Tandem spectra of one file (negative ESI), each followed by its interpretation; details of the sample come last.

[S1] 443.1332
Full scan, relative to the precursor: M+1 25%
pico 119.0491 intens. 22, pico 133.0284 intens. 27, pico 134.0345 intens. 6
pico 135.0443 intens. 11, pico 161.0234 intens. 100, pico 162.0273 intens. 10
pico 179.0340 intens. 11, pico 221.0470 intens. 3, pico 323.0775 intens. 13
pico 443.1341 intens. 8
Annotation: Best ion formula, uncertain: C21H24NaO9-. Another ion of the same compound would help confirm this. It comes off at 0.3 min. Energy setting: 20.

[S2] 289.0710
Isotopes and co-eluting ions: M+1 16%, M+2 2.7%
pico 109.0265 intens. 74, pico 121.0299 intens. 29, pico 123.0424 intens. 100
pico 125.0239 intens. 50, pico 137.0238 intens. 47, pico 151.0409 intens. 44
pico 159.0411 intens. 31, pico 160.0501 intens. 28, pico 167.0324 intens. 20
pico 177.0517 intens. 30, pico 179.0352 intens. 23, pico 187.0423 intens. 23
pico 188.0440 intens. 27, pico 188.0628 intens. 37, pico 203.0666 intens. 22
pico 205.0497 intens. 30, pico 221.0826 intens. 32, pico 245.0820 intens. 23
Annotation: Ion formula C15H13O6-; adduct and structure open. A better scan would help confirm this. Much of the strong signal is not assigned to this ion. It comes off at 0.3 min. Energy setting: 20.

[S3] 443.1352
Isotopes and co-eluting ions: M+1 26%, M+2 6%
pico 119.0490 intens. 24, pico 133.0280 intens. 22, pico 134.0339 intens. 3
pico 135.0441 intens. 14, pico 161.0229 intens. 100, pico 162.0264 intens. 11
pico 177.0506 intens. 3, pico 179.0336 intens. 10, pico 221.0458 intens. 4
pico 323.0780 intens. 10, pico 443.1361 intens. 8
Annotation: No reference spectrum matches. No formula scored well. It comes off at 0.3 min. Energy setting: 20.

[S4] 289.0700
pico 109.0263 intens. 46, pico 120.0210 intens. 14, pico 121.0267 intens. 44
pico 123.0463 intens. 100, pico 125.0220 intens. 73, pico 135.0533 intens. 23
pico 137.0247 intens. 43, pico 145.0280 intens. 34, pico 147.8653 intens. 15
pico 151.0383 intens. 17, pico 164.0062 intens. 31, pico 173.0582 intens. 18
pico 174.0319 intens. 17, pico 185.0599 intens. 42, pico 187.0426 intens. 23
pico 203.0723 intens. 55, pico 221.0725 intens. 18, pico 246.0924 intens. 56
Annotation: Ion formula C15H13O6-; adduct and structure open. A better scan would help confirm this. Much of the strong signal is not assigned to this ion. It comes off at 0.2 min. Energy setting: 20.

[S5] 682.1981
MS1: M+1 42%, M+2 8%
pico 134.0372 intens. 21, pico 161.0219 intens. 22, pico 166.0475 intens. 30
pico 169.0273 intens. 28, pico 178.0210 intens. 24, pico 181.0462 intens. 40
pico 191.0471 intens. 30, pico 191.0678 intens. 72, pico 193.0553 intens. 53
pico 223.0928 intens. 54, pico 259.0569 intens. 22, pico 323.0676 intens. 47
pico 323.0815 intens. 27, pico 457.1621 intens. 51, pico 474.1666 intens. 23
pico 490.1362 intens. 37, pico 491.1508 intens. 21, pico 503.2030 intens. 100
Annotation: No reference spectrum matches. No formula scored well. It comes off at 0.3 min. Energy setting: 20.

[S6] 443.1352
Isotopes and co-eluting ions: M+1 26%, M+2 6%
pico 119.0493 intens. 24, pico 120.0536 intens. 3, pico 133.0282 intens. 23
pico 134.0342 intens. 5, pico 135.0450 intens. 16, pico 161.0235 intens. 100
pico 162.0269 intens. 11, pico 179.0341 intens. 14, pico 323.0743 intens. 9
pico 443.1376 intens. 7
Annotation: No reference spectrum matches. No formula scored well. It comes off at 0.3 min. Energy setting: 20.

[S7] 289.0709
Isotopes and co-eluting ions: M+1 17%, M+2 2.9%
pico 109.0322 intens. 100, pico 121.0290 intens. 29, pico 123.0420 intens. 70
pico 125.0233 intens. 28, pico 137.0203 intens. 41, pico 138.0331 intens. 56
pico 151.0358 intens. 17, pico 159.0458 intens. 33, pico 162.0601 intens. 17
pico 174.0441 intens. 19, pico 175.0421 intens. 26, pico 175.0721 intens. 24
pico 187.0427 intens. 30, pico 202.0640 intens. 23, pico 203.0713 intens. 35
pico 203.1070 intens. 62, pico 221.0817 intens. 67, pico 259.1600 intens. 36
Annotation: Ion formula C15H13O6-; adduct and structure open. Much of the strong signal is not assigned to this ion. It comes off at 0.3 min. Energy setting: 20.

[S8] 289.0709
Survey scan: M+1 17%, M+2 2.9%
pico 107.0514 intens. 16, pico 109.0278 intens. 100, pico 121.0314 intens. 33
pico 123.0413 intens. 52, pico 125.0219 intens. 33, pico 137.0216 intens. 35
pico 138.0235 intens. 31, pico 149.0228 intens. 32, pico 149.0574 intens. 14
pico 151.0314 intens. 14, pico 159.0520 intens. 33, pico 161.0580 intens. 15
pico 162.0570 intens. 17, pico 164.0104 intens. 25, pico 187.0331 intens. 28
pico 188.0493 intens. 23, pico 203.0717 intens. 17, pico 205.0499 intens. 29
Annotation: Ion formula C15H13O6-; adduct and structure open. A better scan would help confirm this. Much of the strong signal is not assigned to this ion. It comes off at 0.3 min. Energy setting: 20.

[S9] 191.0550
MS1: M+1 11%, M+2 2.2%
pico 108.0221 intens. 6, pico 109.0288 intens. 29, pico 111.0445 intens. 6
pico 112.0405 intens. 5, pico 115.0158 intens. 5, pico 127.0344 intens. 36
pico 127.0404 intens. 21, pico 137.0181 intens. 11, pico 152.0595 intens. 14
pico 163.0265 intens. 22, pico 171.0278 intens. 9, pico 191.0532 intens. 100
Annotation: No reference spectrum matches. No formula scored well. By mass alone: 127.0404 C6H7O3-, 112.0405 C5H6NO2-. It comes off at 0.3 min. Energy setting: 20.

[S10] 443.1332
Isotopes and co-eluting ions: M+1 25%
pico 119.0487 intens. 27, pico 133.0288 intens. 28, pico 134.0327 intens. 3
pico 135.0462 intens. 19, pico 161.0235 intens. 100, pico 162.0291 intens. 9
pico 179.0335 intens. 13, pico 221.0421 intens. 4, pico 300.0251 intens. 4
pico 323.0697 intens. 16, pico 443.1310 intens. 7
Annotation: Best ion formula, uncertain: C21H24NaO9-. Another ion of the same compound would help confirm this. It comes off at 0.3 min. Energy setting: 20.
Assigned peaks: 119.0487 C6H8NaO- | 133.0288 C8H5O2- | 161.0235 C9H5O3- | 179.0335 C7H8NaO4- | 221.0421 C9H10NaO5- | 443.1310 C21H24NaO9- precursor

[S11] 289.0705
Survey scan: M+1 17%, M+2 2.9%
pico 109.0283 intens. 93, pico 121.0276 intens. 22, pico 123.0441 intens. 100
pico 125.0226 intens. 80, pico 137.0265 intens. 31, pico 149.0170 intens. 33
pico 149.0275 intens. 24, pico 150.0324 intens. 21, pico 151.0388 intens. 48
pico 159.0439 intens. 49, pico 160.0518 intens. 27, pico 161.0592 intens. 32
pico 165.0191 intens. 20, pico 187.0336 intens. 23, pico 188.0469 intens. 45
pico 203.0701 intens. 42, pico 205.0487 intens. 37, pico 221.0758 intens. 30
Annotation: Ion formula C15H13O6-; adduct and structure open. A better scan would help confirm this. It comes off at 0.3 min. Energy setting: 20.

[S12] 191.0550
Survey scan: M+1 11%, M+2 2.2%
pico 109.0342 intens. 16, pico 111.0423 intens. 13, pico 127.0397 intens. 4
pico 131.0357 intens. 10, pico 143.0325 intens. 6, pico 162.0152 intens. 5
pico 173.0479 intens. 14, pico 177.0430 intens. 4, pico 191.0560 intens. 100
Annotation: Ion formula C7H11O6-; adduct and structure open. May be an in-source fragment. It comes off at 0.3 min. Energy setting: 20.

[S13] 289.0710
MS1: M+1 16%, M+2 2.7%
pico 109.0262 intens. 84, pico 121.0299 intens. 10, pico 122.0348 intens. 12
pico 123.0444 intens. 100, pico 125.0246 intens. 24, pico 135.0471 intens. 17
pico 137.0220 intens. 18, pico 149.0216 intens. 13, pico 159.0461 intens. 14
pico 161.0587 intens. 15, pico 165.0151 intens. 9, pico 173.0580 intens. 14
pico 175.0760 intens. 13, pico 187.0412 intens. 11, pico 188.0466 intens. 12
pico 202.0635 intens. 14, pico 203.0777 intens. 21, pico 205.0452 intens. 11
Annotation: Ion formula C15H13O6-; adduct and structure open. A better scan would help confirm this. Much of the strong signal is not assigned to this ion. It comes off at 0.3 min. Energy setting: 20.

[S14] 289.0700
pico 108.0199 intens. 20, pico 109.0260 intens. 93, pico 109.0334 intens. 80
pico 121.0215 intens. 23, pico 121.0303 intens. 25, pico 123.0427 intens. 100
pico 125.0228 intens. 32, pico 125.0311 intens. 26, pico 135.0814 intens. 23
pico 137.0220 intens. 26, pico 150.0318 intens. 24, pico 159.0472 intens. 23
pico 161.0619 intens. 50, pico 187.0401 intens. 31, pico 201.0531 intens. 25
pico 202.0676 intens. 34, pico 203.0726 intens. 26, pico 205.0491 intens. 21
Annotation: Ion formula C15H13O6-; adduct and structure open. A better scan would help confirm this. Much of the strong signal is not assigned to this ion. It comes off at 0.2 min. Energy setting: 20.

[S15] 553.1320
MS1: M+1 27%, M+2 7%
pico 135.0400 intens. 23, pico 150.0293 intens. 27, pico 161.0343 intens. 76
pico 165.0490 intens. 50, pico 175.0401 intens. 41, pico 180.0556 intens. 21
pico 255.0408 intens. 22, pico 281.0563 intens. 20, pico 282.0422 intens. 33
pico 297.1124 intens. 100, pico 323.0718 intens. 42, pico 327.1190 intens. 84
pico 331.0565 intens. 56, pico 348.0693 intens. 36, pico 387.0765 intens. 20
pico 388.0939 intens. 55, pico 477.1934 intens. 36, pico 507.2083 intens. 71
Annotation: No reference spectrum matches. No formula scored well. It comes off at 0.3 min. Energy setting: 20.

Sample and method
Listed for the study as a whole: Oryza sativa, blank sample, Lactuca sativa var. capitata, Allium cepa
Instrument: Waters Xevo G2 Q-Tof
Sample: organism: Lindera praecox; tissue: fruit
Project: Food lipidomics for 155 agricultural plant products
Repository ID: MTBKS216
